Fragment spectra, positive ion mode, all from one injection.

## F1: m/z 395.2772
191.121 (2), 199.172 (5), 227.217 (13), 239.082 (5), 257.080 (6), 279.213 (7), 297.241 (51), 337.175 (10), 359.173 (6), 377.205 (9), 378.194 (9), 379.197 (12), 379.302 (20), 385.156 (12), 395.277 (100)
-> Tentative composition C21H40NaO5+. Another ion of the same compound would help confirm this. Elutes at 5.7 min.

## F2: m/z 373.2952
119.085 (8, C9H11+), 123.117 (4, C9H15+), 133.101 (9, C10H13+), 161.129 (4), 163.151 (6), 165.162 (9, C12H21+), 175.145 (6), 179.177 (7, C13H23+ (C8H18O5 lost)), 181.157 (5, C12H21O+ (C9H20O4 lost)), 189.165 (4, C14H21+ (C7H20O5 lost)), 245.225 (49, C18H29+ (C3H12O5 lost)), 246.228 (6), 263.235 (100, C18H31O+ (C3H10O4 lost)), 264.240 (19), 337.273 (32, C21H37O3+ (2 H2O lost)), 338.276 (6), 355.284 (9, C21H39O4+ (H2O lost)), 356.290 (4)
-> Likely formula C21H40O5 ([M+H]+, ion C21H41O5+). Confidence 0.93. Elutes at 5.7 min.

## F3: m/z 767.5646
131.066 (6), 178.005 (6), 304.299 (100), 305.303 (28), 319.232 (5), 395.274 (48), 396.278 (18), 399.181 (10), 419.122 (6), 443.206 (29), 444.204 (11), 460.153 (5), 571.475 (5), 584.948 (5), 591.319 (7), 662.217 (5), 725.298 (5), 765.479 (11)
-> Composition C42H80NaO10+; not identified further. Another ion of the same compound would help confirm this. Some main peaks are unassigned, so the spectrum may be mixed. Elutes at 5.8 min.

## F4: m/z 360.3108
178.141 (2), 226.217 (100, C14H28NO+ (C6H14O3 lost)), 227.218 (13), 284.261 (2), 360.311 (28, precursor)
-> Tentative composition C20H42NO4+. Confidence 0.81. Elutes at 5.9 min.

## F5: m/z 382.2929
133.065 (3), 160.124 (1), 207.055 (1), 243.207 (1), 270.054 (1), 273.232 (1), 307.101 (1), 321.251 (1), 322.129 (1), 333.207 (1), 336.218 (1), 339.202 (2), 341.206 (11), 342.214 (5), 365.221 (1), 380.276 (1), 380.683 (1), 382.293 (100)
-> Tentative composition C20H41NNaO4+. Another ion of the same compound would help confirm this. Elutes at 5.9 min.

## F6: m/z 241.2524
83.085 (21, C6H11+ (C10H22O lost)), 85.093 (17), 95.088 (24), 97.101 (72, C7H13+ (C9H20O lost)), 99.123 (11), 111.117 (100, C8H15+ (C8H18O lost)), 112.121 (14), 125.131 (61, C9H17+ (C7H16O lost)), 127.148 (19, C9H19+ (C7H14O lost)), 137.137 (9), 139.151 (9), 145.969 (11), 154.163 (13), 163.156 (9), 167.176 (8), 177.105 (16), 186.930 (10), 206.198 (9)
-> Likely formula C16H32O ([M+H]+, ion C16H33O+). Confidence 0.87. Elutes at 6.0 min.

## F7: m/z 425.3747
322.309 (100, C21H40NO+ (C4H9NO2 lost)), 322.365 (1), 323.312 (25), 324.316 (1), 425.372 (23, precursor)
-> Tentatively CCCCCCCCC=CCCCCCCCC(=O)NCCC[N+](C)(C)CC(=O)[O-] or a related isomer (C25H48N2O3, [M+H]+). Confidence 0.69. Elutes at 6.0 min.
Chance of each structure for C25H48N2O3 [M+H]+: CCCCCCCCC=CCCCCCCCC(=O)NCCC[N+](C)(C)CC(=O)[O-] 0.69 | something else 0.31

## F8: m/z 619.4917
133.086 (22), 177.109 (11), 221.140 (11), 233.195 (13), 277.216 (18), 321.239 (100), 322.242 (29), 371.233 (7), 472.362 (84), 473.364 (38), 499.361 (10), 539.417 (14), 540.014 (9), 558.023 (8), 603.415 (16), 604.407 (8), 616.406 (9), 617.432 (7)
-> Tentative composition C36H68NaO6+. A better scan would help confirm this. Confidence 0.79. Elutes at 6.1 min.

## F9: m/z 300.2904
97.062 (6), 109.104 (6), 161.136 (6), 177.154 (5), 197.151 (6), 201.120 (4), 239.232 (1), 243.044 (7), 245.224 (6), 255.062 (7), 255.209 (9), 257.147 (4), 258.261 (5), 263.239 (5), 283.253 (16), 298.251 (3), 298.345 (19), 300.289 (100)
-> Tentative composition C18H38NO2+. A better scan would help confirm this. Elutes at 6.8 min.

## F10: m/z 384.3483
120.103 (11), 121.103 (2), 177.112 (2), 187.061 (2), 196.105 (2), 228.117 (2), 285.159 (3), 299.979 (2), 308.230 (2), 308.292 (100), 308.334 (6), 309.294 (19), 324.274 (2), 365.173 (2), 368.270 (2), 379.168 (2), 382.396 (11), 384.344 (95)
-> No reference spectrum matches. Formula candidates: C23H46NO3+ (score 0.53, explains 39%). If right, neutral C23H45NO3, [M+H]+. If C23H46NO3+: assigned ions: 308.334 C21H42N+, 308.292 C20H38NO+, 120.103 C5H14NO2+. Elutes at 7.2 min.

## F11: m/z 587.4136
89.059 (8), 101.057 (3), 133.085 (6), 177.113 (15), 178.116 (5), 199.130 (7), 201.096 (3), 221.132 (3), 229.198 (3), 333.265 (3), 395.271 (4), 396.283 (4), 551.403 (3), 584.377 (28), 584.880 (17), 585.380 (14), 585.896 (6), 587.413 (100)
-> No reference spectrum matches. No confident formula. Low-mass fragments fit 89.059 C4H9O2+. Elutes at 7.6 min.

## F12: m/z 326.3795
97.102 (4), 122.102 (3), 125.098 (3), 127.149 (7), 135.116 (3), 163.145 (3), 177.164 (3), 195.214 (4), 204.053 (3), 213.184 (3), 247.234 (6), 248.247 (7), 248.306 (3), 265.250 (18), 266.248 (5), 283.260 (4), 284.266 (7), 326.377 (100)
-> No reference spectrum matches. No confident formula. Low-mass fragments fit 127.149 C9H19+, 97.102 C7H13+. Elutes at 7.8 min.

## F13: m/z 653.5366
121.099 (6, C9H13+), 245.227 (5, C18H29+), 261.222 (7, C18H29O+), 263.194 (5), 263.236 (8, C18H31O+), 335.260 (7, C21H35O3+), 337.272 (51, C21H37O3+), 338.272 (13), 339.287 (16, C21H39O3+), 355.286 (5, C21H39O4+), 599.503 (72, C39H67O4+ (3 H2O lost)), 600.499 (22), 617.511 (100, C39H69O5+ (2 H2O lost)), 618.515 (38), 619.516 (8), 635.522 (7, C39H71O6+ (H2O lost)), 650.460 (29), 651.468 (9)
-> Likely formula C39H72O7 ([M+H]+, ion C39H73O7+). Confidence 0.93. Elutes at 8.4 min.

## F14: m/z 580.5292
121.109 (4), 153.121 (4), 171.137 (6, C10H19O2+), 173.131 (4, C13H17+), 264.262 (6), 265.254 (8, C18H33O+), 270.277 (4, C17H36NO+), 282.277 (21, C18H36NO+), 283.271 (4), 300.289 (29, C18H38NO2+), 318.297 (5, C18H40NO3+), 544.495 (4), 545.509 (4), 562.519 (49, C36H68NO3+ (H2O lost)), 563.523 (9), 578.499 (7), 578.656 (40), 580.531 (100, precursor)
-> Likely formula C36H69NO4 ([M+H]+, ion C36H70NO4+). Confidence 0.83. Elutes at 9.2 min.

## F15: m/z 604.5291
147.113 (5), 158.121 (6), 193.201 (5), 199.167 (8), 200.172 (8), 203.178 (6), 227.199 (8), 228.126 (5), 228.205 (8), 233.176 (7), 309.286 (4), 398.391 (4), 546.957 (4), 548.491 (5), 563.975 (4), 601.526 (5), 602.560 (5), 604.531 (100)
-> Composition C36H71NNaO4+; not identified further. Another ion of the same compound would help confirm this. Elutes at 9.6 min.

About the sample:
Organism or sample type: Homo sapiens
Instrument: maXis
Preparation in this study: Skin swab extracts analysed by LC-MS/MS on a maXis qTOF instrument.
Material: skin swab extract
Dataset: skin swabs
